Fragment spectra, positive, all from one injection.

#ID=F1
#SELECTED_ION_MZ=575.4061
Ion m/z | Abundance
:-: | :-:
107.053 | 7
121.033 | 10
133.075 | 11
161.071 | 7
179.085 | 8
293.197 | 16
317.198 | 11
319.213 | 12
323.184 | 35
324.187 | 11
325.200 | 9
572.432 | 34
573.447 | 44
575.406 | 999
No formula scored well. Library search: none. RT 573 s.

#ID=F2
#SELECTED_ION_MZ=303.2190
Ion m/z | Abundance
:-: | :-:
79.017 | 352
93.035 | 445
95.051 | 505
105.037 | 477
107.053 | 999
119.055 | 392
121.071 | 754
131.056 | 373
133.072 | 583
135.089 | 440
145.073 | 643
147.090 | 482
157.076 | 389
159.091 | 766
Low-mass fragments fit 157.076 C10H9N2+. No formula scored well. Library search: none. RT 576 s.

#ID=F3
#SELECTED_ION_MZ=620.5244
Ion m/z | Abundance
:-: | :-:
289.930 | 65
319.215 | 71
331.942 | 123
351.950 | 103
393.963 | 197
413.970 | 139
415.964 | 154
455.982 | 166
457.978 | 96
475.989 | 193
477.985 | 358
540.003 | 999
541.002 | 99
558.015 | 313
Likely inorganic or metal-containing ion. RT 586 s.

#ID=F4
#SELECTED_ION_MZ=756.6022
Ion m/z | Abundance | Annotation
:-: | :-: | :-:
184.051 | 71 | 
259.226 | 146 | C15H31O3+
276.254 | 999 | C15H34NO3+
277.257 | 242 | 
294.266 | 124 | 
300.276 | 237 | 
396.340 | 131 | C28H44O+•
558.522 | 326 | 
559.527 | 127 | 
560.536 | 101 | 
576.534 | 209 | C37H70NO3+
577.538 | 86 | 
738.594 | 106 | 
753.553 | 99 | 
Ion formula probably C43H82NO9+. A better scan would help confirm this. RT 592 s.

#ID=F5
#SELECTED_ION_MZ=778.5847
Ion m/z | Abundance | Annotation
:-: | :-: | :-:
111.083 | 9 | 
184.052 | 112 | C12H8O2+•
350.296 | 15 | 
353.293 | 12 | 
355.062 | 7 | 
414.298 | 28 | C24H41NNaO3+
415.294 | 9 | 
639.533 | 13 | 
723.517 | 8 | 
775.540 | 24 | 
775.579 | 17 | 
776.573 | 21 | 
776.686 | 9 | 
778.584 | 999 | precursor
Ion formula probably C43H81NNaO9+. Another ion of the same compound would help confirm this. RT 593 s.

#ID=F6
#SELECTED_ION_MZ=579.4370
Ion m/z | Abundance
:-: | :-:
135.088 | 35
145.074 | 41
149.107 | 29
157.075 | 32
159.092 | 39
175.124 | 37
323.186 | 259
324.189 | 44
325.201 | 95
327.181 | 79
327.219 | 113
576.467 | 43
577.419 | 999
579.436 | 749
Tentative formulas, best first: C33H59N2O6+ (62% of fragment height). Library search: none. RT 596 s.

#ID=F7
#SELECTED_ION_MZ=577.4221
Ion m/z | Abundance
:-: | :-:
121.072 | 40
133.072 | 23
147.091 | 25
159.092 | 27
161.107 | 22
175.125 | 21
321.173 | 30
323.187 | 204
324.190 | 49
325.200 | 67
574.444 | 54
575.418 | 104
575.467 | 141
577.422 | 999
No formula scored well. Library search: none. RT 600 s.

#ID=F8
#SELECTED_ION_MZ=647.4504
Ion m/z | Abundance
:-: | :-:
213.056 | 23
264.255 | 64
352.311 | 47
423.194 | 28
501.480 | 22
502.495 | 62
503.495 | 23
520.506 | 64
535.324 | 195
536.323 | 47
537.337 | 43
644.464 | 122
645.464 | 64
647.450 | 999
Ion formula probably C36H64NaO8+. A better scan would help confirm this. RT 601 s.

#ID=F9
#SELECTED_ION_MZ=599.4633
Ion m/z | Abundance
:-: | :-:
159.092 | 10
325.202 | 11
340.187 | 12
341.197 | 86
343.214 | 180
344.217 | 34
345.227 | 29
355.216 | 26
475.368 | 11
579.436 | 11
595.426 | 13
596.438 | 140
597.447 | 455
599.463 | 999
Tentative formulas, best first: C33H63N2O7+ (59% of fragment height). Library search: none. RT 602 s.

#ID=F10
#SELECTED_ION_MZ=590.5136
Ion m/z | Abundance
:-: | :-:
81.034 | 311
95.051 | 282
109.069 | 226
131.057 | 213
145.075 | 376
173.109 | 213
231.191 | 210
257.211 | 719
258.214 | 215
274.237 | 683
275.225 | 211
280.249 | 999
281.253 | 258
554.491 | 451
Losses from the precursor: 2 H2O to 554.491. Low-mass fragments fit 81.034 C5H5O+. No formula scored well. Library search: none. RT 603 s.

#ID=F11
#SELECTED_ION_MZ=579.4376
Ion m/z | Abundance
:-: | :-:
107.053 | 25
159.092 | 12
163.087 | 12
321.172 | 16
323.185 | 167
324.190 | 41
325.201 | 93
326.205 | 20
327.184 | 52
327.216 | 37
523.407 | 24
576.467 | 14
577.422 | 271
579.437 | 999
Tentative formulas, best first: C33H59N2O6+ (47% of fragment height). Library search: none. RT 603 s.

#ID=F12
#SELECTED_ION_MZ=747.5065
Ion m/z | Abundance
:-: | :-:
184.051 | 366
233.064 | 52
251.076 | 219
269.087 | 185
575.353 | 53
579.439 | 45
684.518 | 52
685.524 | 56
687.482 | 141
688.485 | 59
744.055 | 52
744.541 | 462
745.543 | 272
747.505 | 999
Losses from the precursor: C2H4O2 to 687.482. No formula scored well. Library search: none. RT 605 s.

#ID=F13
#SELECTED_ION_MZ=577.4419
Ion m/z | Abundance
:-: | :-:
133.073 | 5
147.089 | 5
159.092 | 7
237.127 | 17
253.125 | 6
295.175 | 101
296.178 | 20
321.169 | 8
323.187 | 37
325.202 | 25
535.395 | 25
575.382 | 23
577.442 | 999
Losses from the precursor: C3H6 to 535.395. No formula scored well. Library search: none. RT 608 s.

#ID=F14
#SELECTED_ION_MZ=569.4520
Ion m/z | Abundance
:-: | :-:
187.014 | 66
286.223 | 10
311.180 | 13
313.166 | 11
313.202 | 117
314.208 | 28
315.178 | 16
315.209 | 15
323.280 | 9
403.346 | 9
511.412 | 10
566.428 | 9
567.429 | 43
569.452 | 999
No formula scored well. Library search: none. RT 608 s.

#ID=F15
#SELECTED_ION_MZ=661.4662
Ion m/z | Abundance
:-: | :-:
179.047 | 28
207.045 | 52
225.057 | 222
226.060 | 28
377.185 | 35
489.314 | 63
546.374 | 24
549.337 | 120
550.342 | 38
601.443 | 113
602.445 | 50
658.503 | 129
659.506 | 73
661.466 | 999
Ion formula probably C37H66NaO8+. RT 611 s.

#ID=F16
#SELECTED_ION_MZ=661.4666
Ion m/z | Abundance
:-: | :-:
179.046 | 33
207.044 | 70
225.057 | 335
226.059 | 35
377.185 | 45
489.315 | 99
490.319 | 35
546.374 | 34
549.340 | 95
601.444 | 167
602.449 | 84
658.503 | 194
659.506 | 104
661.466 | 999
Ion formula probably C37H66NaO8+. RT 613 s.

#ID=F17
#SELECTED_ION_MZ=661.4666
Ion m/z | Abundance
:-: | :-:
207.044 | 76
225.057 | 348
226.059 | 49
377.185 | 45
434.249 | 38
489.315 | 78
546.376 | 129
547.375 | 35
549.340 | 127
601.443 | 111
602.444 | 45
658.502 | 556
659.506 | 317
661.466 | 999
Ion formula probably C37H66NaO8+. RT 615 s.

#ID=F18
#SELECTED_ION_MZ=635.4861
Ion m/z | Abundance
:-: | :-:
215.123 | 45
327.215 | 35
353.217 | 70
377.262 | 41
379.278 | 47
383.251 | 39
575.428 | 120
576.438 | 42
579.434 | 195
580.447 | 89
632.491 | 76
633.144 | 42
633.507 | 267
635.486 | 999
No formula scored well. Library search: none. RT 622 s.

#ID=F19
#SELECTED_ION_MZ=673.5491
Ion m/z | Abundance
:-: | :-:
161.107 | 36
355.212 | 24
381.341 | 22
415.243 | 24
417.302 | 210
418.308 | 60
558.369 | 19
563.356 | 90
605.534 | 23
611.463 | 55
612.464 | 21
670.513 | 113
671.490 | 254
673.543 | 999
Low-mass fragments fit 161.107 C10H13N2+. No formula scored well. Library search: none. RT 627 s.

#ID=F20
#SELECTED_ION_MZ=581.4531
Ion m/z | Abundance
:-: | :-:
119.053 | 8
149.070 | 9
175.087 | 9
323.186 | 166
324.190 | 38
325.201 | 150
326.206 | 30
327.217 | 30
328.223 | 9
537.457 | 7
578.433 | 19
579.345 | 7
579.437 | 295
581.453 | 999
Tentative formulas, best first: C33H61N2O6+ (52% of fragment height). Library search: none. RT 631 s.

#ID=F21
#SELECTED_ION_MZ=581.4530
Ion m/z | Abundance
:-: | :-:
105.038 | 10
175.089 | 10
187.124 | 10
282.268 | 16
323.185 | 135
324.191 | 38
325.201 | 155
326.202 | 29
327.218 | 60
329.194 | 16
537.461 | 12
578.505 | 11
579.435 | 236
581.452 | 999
Tentative formulas, best first: C33H61N2O6+ (52% of fragment height). Under C33H61N2O6+: assigned ions: 537.461 C32H61N2O4+, 327.218 C18H31O5+, 325.201 C18H29O5+, 323.185 C18H27O5+, 187.124 C12H15N2+. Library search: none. RT 633 s.

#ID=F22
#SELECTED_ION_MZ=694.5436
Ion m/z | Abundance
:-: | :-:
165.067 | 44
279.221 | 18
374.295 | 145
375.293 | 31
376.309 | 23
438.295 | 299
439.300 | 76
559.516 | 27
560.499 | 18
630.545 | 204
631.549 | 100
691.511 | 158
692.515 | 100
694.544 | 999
Likely inorganic or metal-containing ion. A better scan would help confirm this. RT 638 s.

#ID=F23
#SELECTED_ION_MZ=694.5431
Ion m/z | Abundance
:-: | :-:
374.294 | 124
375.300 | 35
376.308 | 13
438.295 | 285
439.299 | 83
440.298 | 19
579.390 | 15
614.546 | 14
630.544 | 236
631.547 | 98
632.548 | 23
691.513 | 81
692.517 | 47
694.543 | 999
Likely inorganic or metal-containing ion. A better scan would help confirm this. RT 640 s.

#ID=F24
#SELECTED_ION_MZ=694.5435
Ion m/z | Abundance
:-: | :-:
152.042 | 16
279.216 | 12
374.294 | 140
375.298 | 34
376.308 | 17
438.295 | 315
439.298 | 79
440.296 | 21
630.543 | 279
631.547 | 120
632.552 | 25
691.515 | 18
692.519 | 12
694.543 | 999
Likely inorganic or metal-containing ion. A better scan would help confirm this. RT 642 s.

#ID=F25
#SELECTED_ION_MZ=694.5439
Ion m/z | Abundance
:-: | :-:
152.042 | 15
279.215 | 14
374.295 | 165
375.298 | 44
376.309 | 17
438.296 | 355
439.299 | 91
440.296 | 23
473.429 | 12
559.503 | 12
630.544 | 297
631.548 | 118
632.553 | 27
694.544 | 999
Likely inorganic or metal-containing ion. A better scan would help confirm this. RT 644 s.

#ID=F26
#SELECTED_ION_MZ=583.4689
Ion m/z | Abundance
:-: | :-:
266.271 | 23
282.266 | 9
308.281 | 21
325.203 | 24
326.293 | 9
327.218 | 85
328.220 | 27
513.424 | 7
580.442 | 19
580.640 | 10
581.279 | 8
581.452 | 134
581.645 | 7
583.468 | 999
Tentative formulas, best first: C33H63N2O6+ (60% of fragment height). Under C33H63N2O6+: peaks explained: 513.424 C29H57N2O5+, 327.218 C18H31O5+. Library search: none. RT 646 s.

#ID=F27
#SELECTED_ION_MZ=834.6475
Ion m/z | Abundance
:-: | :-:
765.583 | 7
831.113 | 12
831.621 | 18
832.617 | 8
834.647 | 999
Ion formula probably C47H89NNaO9+. Another ion of the same compound would help confirm this. RT 673 s.

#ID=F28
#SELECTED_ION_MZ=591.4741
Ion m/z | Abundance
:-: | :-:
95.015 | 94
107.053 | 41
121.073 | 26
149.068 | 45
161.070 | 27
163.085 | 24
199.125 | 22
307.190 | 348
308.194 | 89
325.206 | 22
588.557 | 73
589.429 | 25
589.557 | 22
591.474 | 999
No formula scored well. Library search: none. RT 704 s.

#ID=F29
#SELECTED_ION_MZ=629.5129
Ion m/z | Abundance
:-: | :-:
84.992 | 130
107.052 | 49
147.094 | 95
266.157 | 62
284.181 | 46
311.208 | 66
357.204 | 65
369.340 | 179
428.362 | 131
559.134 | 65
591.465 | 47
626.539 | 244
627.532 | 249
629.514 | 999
Likely inorganic or metal-containing ion. A better scan would help confirm this. RT 710 s.

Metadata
Source: Sarcophyton glaucum
Instrument: maXis
This injection: method: C18 reverse phase, ESI positive, maXis; extract: dichloromethane-methanol (1:1); genotype: clade F; latitude and longitude as deposited: 6.98 N, 134.22 E; material: soft coral tissue, dried
Project: Sarcophyton coral samples from Palau
